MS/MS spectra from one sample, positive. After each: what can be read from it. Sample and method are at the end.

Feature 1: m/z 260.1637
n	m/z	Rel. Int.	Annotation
1	103.0532	105	C8H7+ loss of C8H15NO2
2	117.0492	88
3	130.0251	121
4	130.0668	317
5	131.0008	180
6	136.0456	103
7	144.0440	89	C9H6NO+ loss of C7H16O
8	146.0623	174
9	158.0589	189	C10H8NO+ loss of C6H14O
10	159.0681	1000
11	160.0744	187	C10H10NO+ loss of C6H12O
12	162.0571	101
13	164.0693	106	C9H10NO2+ loss of C7H12
14	172.0753	494	C11H10NO+ loss of C5H12O
15	175.0672	118
16	183.0661	213
17	184.0765	148
18	186.0923	169	C12H12NO+ loss of C4H10O
19	187.0947	98
20	188.0672	165
21	188.1124	89
22	198.0944	236
23	199.1003	110
24	204.1754	123	C14H22N+ loss of C2O2
25	212.1068	89	C14H14NO+ loss of C2H8O
26	242.1501	106
27	248.2082	99
28	260.1629	218	C16H22NO2+ precursor
Annotation: Likely formula C16H21NO2 ([M+H]+, ion C16H22NO2+). Likely class: Quinolines and derivatives. Estimated probability 0.90. tR 327 s.
Ranked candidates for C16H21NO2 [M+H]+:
- 2-(7-hydroxyheptyl)-1H-quinolin-4-one, O=c1cc(CCCCCCCO)[nH]c2ccccc12, p=0.10
- none of these, p=0.90

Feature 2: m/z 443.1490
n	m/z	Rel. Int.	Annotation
1	86.0988	68
2	112.0876	60	C5H10N3+
3	116.0705	70	C5H10NO2+
4	126.0685	74
5	132.0114	62
6	134.0428	58
7	151.0081	63
8	155.0785	83
9	165.1097	68
10	185.1658	76
11	187.1022	54
12	188.9530	72
13	192.9717	58
14	215.1379	75
15	233.0692	1000
16	233.1061	80
17	234.0712	204
18	246.9914	58
19	269.8792	54
20	270.1438	74
21	274.8921	84
22	275.9643	66
23	278.8812	54
24	310.0793	60
25	316.8294	54
26	340.1760	101
27	398.1904	62
28	409.2338	53
Annotation: Best ion formula, uncertain: C26H20N4NaO2+. This ion alone may not settle the call. Estimated probability 0.53. tR 159 s.

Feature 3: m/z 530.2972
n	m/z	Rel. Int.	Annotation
1	53.0210	87
2	57.9506	71
3	77.9266	75
4	79.0060	70
5	81.0331	74	C5H5O+
6	120.0788	152
7	127.0863	375	C6H11N2O+
8	129.1014	100	C6H13N2O+
9	129.9298	70
10	132.1028	116	C6H14NO2+
11	146.9803	70
12	153.0128	71
13	155.0820	739	C7H11N2O2+
14	156.0888	127	C5H10N5O+
15	175.1189	91	C6H15N4O2+
16	179.1216	75
17	187.0722	84	C7H11N2O4+
18	214.1010	77
19	229.1533	1000
20	230.1591	352
21	274.1561	132	C15H20N3O2+
22	280.8864	80
23	284.1377	74
24	285.1389	74	C20H17N2+
25	303.1456	77	C15H19N4O3+
26	377.0931	87
27	382.1435	83
28	464.2542	86
Annotation: Best ion formula, uncertain: C27H40N5O6+. Estimated probability 0.51. tR 240 s.
Ranked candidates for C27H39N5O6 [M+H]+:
- CCC(C)C(NC(=O)C1CCCN1C(=O)C(Cc1ccccc1)NC(=O)C1CCCN1C(=O)CN)C(=O)O, p=0.18
- CC(C)CC(NC(=O)C1CCCN1C(=O)C(Cc1ccccc1)NC(=O)C1CCCN1C(=O)CN)C(=O)O, p=0.07
- none of these, p=0.75

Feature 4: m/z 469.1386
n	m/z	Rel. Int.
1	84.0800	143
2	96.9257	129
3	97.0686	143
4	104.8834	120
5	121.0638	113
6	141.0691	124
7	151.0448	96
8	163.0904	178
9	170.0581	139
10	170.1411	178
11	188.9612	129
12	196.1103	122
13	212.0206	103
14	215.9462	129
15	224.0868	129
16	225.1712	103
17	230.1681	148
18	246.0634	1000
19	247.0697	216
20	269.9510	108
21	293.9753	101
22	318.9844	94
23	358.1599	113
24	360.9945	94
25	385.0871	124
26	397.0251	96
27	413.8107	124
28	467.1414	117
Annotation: Best ion formula, uncertain: C26H18N6NaO2+. This ion alone may not settle the call. tR 258 s.

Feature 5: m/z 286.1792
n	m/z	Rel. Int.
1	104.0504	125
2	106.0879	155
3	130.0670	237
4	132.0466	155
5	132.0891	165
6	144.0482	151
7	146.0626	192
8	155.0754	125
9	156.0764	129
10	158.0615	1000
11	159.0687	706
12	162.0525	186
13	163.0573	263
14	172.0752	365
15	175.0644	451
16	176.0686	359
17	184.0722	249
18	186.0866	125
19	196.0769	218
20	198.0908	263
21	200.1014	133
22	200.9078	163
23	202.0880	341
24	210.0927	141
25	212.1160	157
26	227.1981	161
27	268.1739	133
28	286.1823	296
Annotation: Likely formula C18H23NO2 ([M+H]+, ion C18H24NO2+). Much of the strong signal is not assigned to this ion. tR 349 s.

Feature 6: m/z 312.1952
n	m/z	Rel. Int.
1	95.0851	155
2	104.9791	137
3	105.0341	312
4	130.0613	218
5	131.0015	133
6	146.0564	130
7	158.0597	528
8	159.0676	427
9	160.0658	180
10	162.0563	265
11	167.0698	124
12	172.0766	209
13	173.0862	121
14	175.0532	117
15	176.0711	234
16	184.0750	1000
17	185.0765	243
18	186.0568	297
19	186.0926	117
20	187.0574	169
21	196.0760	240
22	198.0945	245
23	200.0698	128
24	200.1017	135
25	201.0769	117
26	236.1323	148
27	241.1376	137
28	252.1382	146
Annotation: Tentative formulas, best first: C20H26NO2+, score 0.69. The first would be C20H25NO2 as [M+H]+. Assuming C20H26NO2+: peaks explained: 252.1382 C17H18NO+, 200.0698 C12H10NO2+, 196.0760 C13H10NO+, 186.0926 C12H12NO+, 184.0750 C12H10NO+, 176.0711 C10H10NO2+, 172.0766 C11H10NO+, 162.0563 C9H8NO2+, 158.0597 C10H8NO+, 105.0341 C7H5O+, 95.0851 C7H11+. tR 382 s.

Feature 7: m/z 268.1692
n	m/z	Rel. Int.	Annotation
1	100.9931	48
2	117.0685	55
3	130.0656	176	C9H8N+ loss of C9H14O
4	131.0016	83
5	149.0165	52
6	158.0616	93
7	159.0679	1000
8	160.0727	162
9	162.0579	83
10	163.0345	48
11	172.0763	185	C11H10NO+ loss of C7H12
12	173.0789	85
13	180.0804	47	C13H10N+ loss of C5H12O
14	182.0908	58
15	183.0683	88
16	184.0755	185	C12H10NO+ loss of C6H12
17	184.1285	48
18	185.0788	47
19	186.0878	67
20	196.0742	92	C13H10NO+ loss of C5H12
21	197.0495	77
22	198.0923	258	C13H12NO+ loss of C5H10
23	199.1019	161
24	200.1032	85
25	211.0946	54
26	221.0677	50
27	226.0716	63
28	268.1689	207	C18H22NO+ precursor
Annotation: Likely formula C18H21NO ([M+H]+, ion C18H22NO+). A better scan would help confirm this. Estimated probability 0.79. tR 323 s.

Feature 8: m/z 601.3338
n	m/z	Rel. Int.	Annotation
1	81.0689	118	C6H9+
2	85.1020	85	C6H13+
3	98.9855	144	H4O4P+
4	133.0870	74	C6H13O3+
5	155.0086	228
6	173.0208	122	C3H10O6P+
7	177.0049	74
8	179.1828	71
9	232.1325	80
10	259.1641	83
11	262.0406	72
12	281.7299	72
13	289.1891	66
14	300.1765	118
15	300.2361	79
16	301.2366	100	C17H33O4+
17	302.2400	69
18	303.2772	85
19	313.2552	78	C22H33O+
20	319.2186	71
21	341.3064	1000	C21H41O3+
22	342.3133	248
23	351.1706	64
24	393.1528	66	C13H30O11P+
25	450.9956	66
26	451.1687	92
27	452.7704	80
28	545.3486	77
Annotation: Tentatively the lipid LPI 18:0 (C27H53O12P, [M+H]+). Estimated probability 0.57. tR 425 s.

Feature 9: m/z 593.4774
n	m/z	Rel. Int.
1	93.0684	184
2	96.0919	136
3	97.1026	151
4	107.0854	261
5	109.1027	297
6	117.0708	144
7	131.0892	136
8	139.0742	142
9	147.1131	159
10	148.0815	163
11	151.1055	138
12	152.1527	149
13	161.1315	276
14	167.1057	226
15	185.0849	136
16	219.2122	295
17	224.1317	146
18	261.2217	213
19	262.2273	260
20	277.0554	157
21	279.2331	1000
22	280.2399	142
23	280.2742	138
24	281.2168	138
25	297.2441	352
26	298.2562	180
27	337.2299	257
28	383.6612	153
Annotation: Best ion formula, uncertain: C36H65O6+. tR 358 s.

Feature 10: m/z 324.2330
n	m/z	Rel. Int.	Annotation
1	80.9722	79
2	106.9742	78
3	111.0776	62
4	146.0563	63
5	159.0681	1000
6	160.0701	206
7	161.8235	78
8	164.1379	71
9	172.0755	741	C11H10NO+ loss of C11H20
10	173.0814	137
11	177.0376	68
12	183.0708	65
13	184.0775	141
14	186.0928	154	C12H12NO+ loss of C10H18
15	187.1456	62
16	188.1122	62
17	197.0885	63
18	198.0920	293	C13H12NO+ loss of C9H18
19	198.1280	61	C14H16N+ loss of C8H14O
20	199.0930	151
21	205.0738	63
22	211.0982	64
23	224.1006	64
24	226.1192	109
25	240.1414	69
26	253.8518	73
27	282.1805	62
28	324.2323	580	C22H30NO+ precursor
Annotation: Best ion formula, uncertain: C22H30NO+. Likely class: Quinolines and derivatives. Estimated probability 0.89. tR 411 s.

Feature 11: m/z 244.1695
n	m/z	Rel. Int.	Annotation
1	51.9911	42
2	73.0617	40
3	92.0595	57
4	103.0551	45	C8H7+ loss of C8H15NO
5	116.0491	48	C8H6N+ loss of C8H16O
6	118.0740	51
7	122.0830	47
8	130.0650	154	C9H8N+ loss of C7H14O
9	131.0685	48
10	142.0838	43
11	144.0477	39
12	146.0587	56	C9H8NO+ loss of C7H14
13	158.0620	47
14	158.0827	50
15	159.0680	1000
16	160.0692	131
17	160.0994	58
18	161.0860	49
19	172.0772	355	C11H10NO+ loss of C5H12
20	173.0821	105
21	184.0747	175
22	185.0821	47
23	186.0914	43	C12H12NO+ loss of C4H10
24	192.0642	54
25	198.0805	58
26	199.0973	57
27	239.9075	36
28	244.1688	287	C16H22NO+ precursor
Annotation: Likely formula C16H21NO ([M+H]+, ion C16H22NO+). A better scan would help confirm this. Estimated probability 0.88. tR 348 s.
Ranked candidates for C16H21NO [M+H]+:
- HHQ, CCCCCCCc1cc(=O)c2ccccc2[nH]1, p=0.22
- 2-(5-methylhexyl)-1H-quinolin-4-one, CC(C)CCCCc1cc(=O)c2ccccc2[nH]1, p=0.07
- none of these, p=0.71

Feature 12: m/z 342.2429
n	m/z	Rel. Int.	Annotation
1	129.0590	107
2	130.0636	123
3	153.0030	103
4	158.0604	401	C10H8NO+ loss of C12H24O
5	159.0686	1000
6	160.0770	131	C10H10NO+ loss of C12H22O
7	162.0544	100	C9H8NO2+ loss of C13H24
8	172.0765	338	C11H10NO+ loss of C11H22O
9	173.0788	274
10	174.0526	102
11	175.0622	196
12	183.0673	113
13	184.0706	118
14	186.0940	129
15	186.1218	111
16	188.0674	232
17	198.0909	178	C13H12NO+ loss of C9H20O
18	200.1042	171
19	212.1059	105	C14H14NO+ loss of C8H18O
20	216.1048	131
21	230.1198	98
22	231.1232	105
23	258.1519	96
24	270.1535	120
25	296.2050	98
26	324.2315	194	C22H30NO+ loss of H2O
27	326.3398	120
28	342.2416	971	C22H32NO2+ precursor
Annotation: Composition C22H32NO2+; not identified further. A better scan would help confirm this. Estimated probability 0.93. tR 437 s.

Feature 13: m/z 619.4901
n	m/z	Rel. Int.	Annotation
1	48.0249	39
2	222.0826	37
3	238.0299	39
4	247.9388	43
5	291.9779	40
6	306.2303	38
7	306.9369	34
8	311.0040	40
9	317.2096	161
10	318.2101	102
11	318.2589	35
12	320.9826	64
13	321.2399	1000
14	322.2422	157
15	323.2464	42
16	329.1864	36
17	343.8004	35
18	407.7029	36
19	413.9925	38
20	417.1370	43
21	427.3897	40	C28H52NaO+ loss of C8H16O5
22	473.4955	37
23	475.9913	41
24	477.9814	52
25	478.9483	45
26	540.0043	193
27	540.9904	41
28	558.0764	38
Annotation: Composition C36H68NaO6+; not identified further. A better scan would help confirm this. Estimated probability 0.91. tR 431 s.

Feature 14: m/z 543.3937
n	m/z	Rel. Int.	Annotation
1	270.1850	199	C18H24NO+
2	271.1870	46
3	272.2012	1000	C18H26NO+
4	273.2045	189
5	274.2066	29
Annotation: Best ion formula, uncertain: C36H51N2O2+. Estimated probability 0.82. tR 376 s.

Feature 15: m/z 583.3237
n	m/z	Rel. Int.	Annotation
1	81.0671	108
2	95.0840	112
3	96.9237	106
4	98.1034	119
5	98.9863	211
6	99.0567	149
7	109.0991	116
8	111.0839	119
9	111.1163	127	C8H15+
10	123.1175	123	C9H15+
11	140.1121	105
12	145.1017	106	C11H13+
13	147.0743	125
14	152.1510	128
15	155.0094	1000	C3H8O5P+
16	184.0718	154
17	217.0898	123
18	239.2797	125
19	267.2705	167	C18H35O+
20	270.1796	108
21	318.1576	128
22	341.3070	237	C21H41O3+
23	342.3102	105
24	382.3379	125
25	412.2551	108
26	421.3247	139
27	426.0592	110
28	430.3207	143
Annotation: Best ion formula, uncertain: C27H52O11P+. This ion alone may not settle the call. Estimated probability 0.85. tR 428 s.

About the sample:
Species named by the depositors: Homo sapiens
Mass spectrometer: maXis
Preparation in this study: Isolates cultured in artificial sputum medium in multiwell plates, extracted and analysed by LC-MS/MS on a maXis qTOF.
Run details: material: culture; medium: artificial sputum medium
Project: CF Strains ASM Media
